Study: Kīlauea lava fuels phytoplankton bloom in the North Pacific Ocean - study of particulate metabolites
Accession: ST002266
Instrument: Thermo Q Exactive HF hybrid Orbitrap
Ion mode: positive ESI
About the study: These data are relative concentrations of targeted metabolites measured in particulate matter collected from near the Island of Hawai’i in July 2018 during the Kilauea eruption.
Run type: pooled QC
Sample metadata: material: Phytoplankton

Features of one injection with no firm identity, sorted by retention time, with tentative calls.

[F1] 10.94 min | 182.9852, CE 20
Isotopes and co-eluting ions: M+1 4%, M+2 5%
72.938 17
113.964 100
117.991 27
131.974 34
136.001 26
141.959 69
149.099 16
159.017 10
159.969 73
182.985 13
Reads as inorganic or metal-containing ion. Estimated probability 0.80.

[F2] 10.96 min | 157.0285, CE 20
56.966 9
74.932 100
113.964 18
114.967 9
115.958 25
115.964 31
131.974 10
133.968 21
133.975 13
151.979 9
Reads as inorganic or metal-containing ion. Estimated probability 0.80. The spectrum may be mixed.

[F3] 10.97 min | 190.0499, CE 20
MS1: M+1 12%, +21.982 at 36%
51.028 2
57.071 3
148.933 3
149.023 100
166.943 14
Tentative composition C10H8NO3+. Estimated probability 0.81.
Annotated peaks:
149.023 C8H5O3+ (C2H3N lost)

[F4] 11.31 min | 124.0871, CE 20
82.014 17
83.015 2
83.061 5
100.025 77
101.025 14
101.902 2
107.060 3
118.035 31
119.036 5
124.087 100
Composition C6H10N3+; not identified further. Much of the strong signal is not assigned to this ion. The spectrum may be mixed.

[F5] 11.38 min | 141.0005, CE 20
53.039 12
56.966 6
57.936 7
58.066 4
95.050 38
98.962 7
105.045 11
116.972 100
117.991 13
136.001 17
Composition C6H5O2S+; not identified further. Much of the strong signal is not assigned to this ion. The spectrum may be mixed.

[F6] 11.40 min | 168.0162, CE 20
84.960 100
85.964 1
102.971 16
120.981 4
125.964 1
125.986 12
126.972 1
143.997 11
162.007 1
Reads as inorganic or metal-containing ion. Estimated probability 0.80. The spectrum may be mixed.

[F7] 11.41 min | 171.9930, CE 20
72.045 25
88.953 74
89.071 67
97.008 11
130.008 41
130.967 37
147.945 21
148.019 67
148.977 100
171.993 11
Likely iron adduct ion: FeC4H8N2O2+. Estimated probability 0.96.

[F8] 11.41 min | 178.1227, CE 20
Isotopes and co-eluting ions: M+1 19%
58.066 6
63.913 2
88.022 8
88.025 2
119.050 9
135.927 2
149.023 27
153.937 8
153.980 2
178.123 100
Tentative composition C11H16NO+.
